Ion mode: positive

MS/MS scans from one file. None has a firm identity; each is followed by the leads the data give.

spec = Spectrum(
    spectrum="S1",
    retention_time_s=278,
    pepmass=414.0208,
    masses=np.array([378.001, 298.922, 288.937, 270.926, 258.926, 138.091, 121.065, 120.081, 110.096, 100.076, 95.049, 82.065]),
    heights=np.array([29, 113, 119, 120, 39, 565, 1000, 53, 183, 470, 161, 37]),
    annotation=["", "C10H5BrClN2O2+", "C9H7BrClN2O2+", "C9H5BrClN2O+", "", "C8H12NO+", "C8H9O+", "C8H10N+", "C7H12N+", "C5H10NO+", "C6H7O+", ""]
)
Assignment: [M+H]+ of C16H17BrClN3O3, probably Halofuginone, O=C(CC1NCCCC1O)Cn1cnc2cc(Br)c(Cl)cc2c1=O. Likely class: Diazanaphthalenes. (p = 0.80).
Possible structures for C16H17BrClN3O3 [M+H]+ (probability): Halofuginone, O=C(CC1NCCCC1O)Cn1cnc2cc(Br)c(Cl)cc2c1=O: 80% | O=c1c2cc(Br)c(Cl)cc2ncn1CC1(O)CC2NCCCC2O1: 5% | none of these: 15%

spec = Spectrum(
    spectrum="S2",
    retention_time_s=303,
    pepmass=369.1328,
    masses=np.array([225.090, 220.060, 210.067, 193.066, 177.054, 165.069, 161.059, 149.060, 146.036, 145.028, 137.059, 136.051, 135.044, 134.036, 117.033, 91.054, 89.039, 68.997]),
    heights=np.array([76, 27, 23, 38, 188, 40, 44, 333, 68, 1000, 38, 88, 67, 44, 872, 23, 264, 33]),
    annotation=["C15H13O2+", "", "", "", "C10H9O3+", "", "C10H9O2+", "C9H9O2+", "", "C9H5O2+", "", "", "C8H7O2+", "", "C8H5O+", "", "C7H5+", ""]
)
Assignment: [M+H]+ of C21H20O6; best candidate, uncertain: curcumin, COc1cc(C=CC(=O)CC(=O)C=Cc2ccc(O)c(OC)c2)ccc1O. (p = 0.63).
Possible structures for C21H20O6 [M+H]+ (probability): curcumin, COc1cc(C=CC(=O)CC(=O)C=Cc2ccc(O)c(OC)c2)ccc1O: 63% | 1,7-bis(2-hydroxy-5-methoxyphenyl)hepta-1,6-diene-3,5-dione, COc1ccc(O)c(C=CC(=O)CC(=O)C=Cc2cc(OC)ccc2O)c1: 11% | COc1ccc(C=CC(=O)CC(=O)C=Cc2ccc(O)c(OC)c2)cc1O: 5% | none of these: 21%

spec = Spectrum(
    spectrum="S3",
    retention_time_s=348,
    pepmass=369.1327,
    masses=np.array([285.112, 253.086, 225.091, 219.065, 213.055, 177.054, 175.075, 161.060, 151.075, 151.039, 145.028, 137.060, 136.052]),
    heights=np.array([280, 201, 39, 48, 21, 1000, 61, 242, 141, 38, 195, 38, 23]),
    annotation=["C17H17O4+", "C16H13O3+", "", "C12H11O4+", "", "C10H9O3+ feruloyl acylium", "C11H11O2+", "C10H9O2+", "C9H11O2+", "", "C9H5O2+", "", ""]
)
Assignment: [M+H]+ of C21H20O6, probably curcumin, COc1cc(C=CC(=O)CC(=O)C=Cc2ccc(O)c(OC)c2)ccc1O. (p = 0.87).
Possible structures for C21H20O6 [M+H]+ (probability): curcumin, COc1cc(C=CC(=O)CC(=O)C=Cc2ccc(O)c(OC)c2)ccc1O: 87% | none of these: 13%

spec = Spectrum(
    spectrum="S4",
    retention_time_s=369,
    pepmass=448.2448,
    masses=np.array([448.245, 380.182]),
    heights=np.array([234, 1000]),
    annotation=["precursor", "C19H22N7O2+"]
)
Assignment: [M+H]+ of C24H29N7O2, probably Palbociclib, CC(=O)c1c(C)c2cnc(Nc3ccc(N4CCNCC4)cn3)nc2n(C2CCCC2)c1=O. (p = 0.77).
Possible structures for C24H29N7O2 [M+H]+ (probability): Palbociclib, CC(=O)c1c(C)c2cnc(Nc3ccc(N4CCNCC4)cn3)nc2n(C2CCCC2)c1=O: 77% | CC(=O)c1c(C)c2cnc(Nc3cnc(N4CCNCC4)cn3)cc2n(C2CCCC2)c1=O: 5% | none of these: 18%

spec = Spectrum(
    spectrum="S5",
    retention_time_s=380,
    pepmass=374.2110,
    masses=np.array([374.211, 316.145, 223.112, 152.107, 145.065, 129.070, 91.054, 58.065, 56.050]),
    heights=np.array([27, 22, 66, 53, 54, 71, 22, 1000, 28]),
    annotation=["precursor", "", "C16H15O+", "C9H14NO+", "C10H9O+", "C10H9+", "", "C3H8N+", ""]
)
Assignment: [M+H]+ of C25H27NO2, probably Endoxifen, CCC(=C(c1ccc(O)cc1)c1ccc(OCCNC)cc1)c1ccccc1. (p = 0.84).
Possible structures for C25H27NO2 [M+H]+ (probability): Endoxifen, CCC(=C(c1ccc(O)cc1)c1ccc(OCCNC)cc1)c1ccccc1: 84% | CCC(=C(c1ccccc1)c1ccc(OCCNC)cc1)c1ccc(O)cc1: 7% | none of these: 9%

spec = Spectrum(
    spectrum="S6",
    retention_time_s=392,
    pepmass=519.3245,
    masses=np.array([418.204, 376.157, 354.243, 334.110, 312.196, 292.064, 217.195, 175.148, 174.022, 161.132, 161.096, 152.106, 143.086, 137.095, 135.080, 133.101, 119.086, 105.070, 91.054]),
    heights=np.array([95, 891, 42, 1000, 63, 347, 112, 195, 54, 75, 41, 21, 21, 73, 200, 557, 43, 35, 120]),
    annotation=["C23H32NO4S+", "C20H26NO4S+", "C23H32NO2+", "C17H20NO4S+", "C20H26NO2+", "C14H14NO4S+", "C16H25+", "C13H19+", "C6H8NO3S+", "C12H17+", "C11H13O+", "", "", "C9H13O+", "C9H11O+", "C10H13+", "C9H11+", "", "C7H7+ benzyl/tropylium"]
)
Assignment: [M+NH4]+ of C29H43NO4S, probably Avasimibe, CC(C)c1cc(C(C)C)c(CC(=O)NS(=O)(=O)Oc2c(C(C)C)cccc2C(C)C)c(C(C)C)c1. (p = 0.85).
Possible structures for C29H43NO4S [M+NH4]+ (probability): Avasimibe, CC(C)c1cc(C(C)C)c(CC(=O)NS(=O)(=O)Oc2c(C(C)C)cccc2C(C)C)c(C(C)C)c1: 85% | CC(C)c1cc(C(C)C)c(OS(=O)(=O)NC(=O)Cc2c(C(C)C)cccc2C(C)C)c(C(C)C)c1: 6% | none of these: 9%

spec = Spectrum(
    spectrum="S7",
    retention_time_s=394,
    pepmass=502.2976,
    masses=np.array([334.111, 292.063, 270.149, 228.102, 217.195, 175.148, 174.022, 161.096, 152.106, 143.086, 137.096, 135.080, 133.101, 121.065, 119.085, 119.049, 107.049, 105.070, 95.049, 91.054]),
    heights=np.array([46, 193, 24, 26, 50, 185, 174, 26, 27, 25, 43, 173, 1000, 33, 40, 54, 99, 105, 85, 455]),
    annotation=["C17H20NO4S+", "C14H14NO4S+", "", "", "C16H25+", "C13H19+", "C6H8NO3S+", "", "", "", "C9H13O+", "C9H11O+", "C10H13+", "", "", "C8H7O+", "C7H7O+", "C8H9+", "C6H7O+", "C7H7+ benzyl/tropylium"]
)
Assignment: [M+H]+ of C29H43NO4S, probably Avasimibe, CC(C)c1cc(C(C)C)c(CC(=O)NS(=O)(=O)Oc2c(C(C)C)cccc2C(C)C)c(C(C)C)c1. (p = 0.89).
Possible structures for C29H43NO4S [M+H]+ (probability): Avasimibe, CC(C)c1cc(C(C)C)c(CC(=O)NS(=O)(=O)Oc2c(C(C)C)cccc2C(C)C)c(C(C)C)c1: 89% | CC(C)c1cc(C(C)C)c(OS(=O)(=O)NC(=O)Cc2c(C(C)C)cccc2C(C)C)c(C(C)C)c1: 3% | none of these: 8%

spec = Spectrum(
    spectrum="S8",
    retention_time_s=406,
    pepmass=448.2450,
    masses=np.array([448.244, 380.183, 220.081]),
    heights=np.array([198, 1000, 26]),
    annotation=["precursor", "C19H22N7O2+", ""]
)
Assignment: [M+H]+ of C24H29N7O2, probably Palbociclib, CC(=O)c1c(C)c2cnc(Nc3ccc(N4CCNCC4)cn3)nc2n(C2CCCC2)c1=O. This scan alone may not settle the call. (p = 0.85).
Possible structures for C24H29N7O2 [M+H]+ (probability): Palbociclib, CC(=O)c1c(C)c2cnc(Nc3ccc(N4CCNCC4)cn3)nc2n(C2CCCC2)c1=O: 85% | none of these: 15%

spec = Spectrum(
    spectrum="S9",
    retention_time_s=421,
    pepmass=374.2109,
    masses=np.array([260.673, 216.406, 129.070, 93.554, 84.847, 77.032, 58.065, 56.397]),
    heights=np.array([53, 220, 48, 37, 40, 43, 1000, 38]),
    annotation=["", "", "C10H9+", "", "", "", "C3H8N+", ""]
)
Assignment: [M+H]+ of C25H27NO2; best candidate, uncertain: Endoxifen, CCC(=C(c1ccc(O)cc1)c1ccc(OCCNC)cc1)c1ccccc1. (p = 0.58).
Possible structures for C25H27NO2 [M+H]+ (probability): Endoxifen, CCC(=C(c1ccc(O)cc1)c1ccc(OCCNC)cc1)c1ccccc1: 58% | alpha-Hydroxy-N-desmethyltamoxifen, CNCCOc1ccc(C(=C(c2ccccc2)C(C)O)c2ccccc2)cc1: 7% | CCC(=C(c1ccc(OCCNC)cc1)c1cccc(O)c1)c1ccccc1: 4% | CCC(=C(c1ccccc1)c1ccc(OCCNC)cc1)c1ccc(O)cc1: 3% | none of these: 28%

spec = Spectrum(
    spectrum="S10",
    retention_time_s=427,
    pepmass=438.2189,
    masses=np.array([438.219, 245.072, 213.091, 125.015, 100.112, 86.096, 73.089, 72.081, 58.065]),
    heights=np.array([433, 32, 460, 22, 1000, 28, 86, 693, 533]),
    annotation=["precursor", "", "C14H13O2+", "", "C6H14N+", "", "", "C4H10N+", "C3H8N+"]
)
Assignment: [M+H]+ of C27H32ClNO2, probably Triparanol, CCN(CC)CCOc1ccc(C(O)(Cc2ccc(Cl)cc2)c2ccc(C)cc2)cc1. (p = 0.82).
Possible structures for C27H32ClNO2 [M+H]+ (probability): Triparanol, CCN(CC)CCOc1ccc(C(O)(Cc2ccc(Cl)cc2)c2ccc(C)cc2)cc1: 82% | none of these: 18%

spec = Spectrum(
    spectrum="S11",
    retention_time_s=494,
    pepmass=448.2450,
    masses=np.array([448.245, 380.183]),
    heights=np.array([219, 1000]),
    annotation=["precursor", "C19H22N7O2+"]
)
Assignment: [M+H]+ of C24H29N7O2, probably Palbociclib, CC(=O)c1c(C)c2cnc(Nc3ccc(N4CCNCC4)cn3)nc2n(C2CCCC2)c1=O. Likely class: Diazinanes. This scan alone may not settle the call. (p = 0.85).
Possible structures for C24H29N7O2 [M+H]+ (probability): Palbociclib, CC(=O)c1c(C)c2cnc(Nc3ccc(N4CCNCC4)cn3)nc2n(C2CCCC2)c1=O: 85% | none of these: 15%

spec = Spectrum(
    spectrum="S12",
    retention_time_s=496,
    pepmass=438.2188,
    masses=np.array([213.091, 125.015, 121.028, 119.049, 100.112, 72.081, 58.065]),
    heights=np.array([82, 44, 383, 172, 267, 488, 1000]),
    annotation=["C14H13O2+", "C7H6Cl+ chlorobenzyl", "C7H5O2+", "C8H7O+", "C6H14N+", "C4H10N+", "C3H8N+"]
)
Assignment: [M+H]+ of C27H32ClNO2, probably Triparanol, CCN(CC)CCOc1ccc(C(O)(Cc2ccc(Cl)cc2)c2ccc(C)cc2)cc1. (p = 0.82).
Possible structures for C27H32ClNO2 [M+H]+ (probability): Triparanol, CCN(CC)CCOc1ccc(C(O)(Cc2ccc(Cl)cc2)c2ccc(C)cc2)cc1: 82% | none of these: 18%
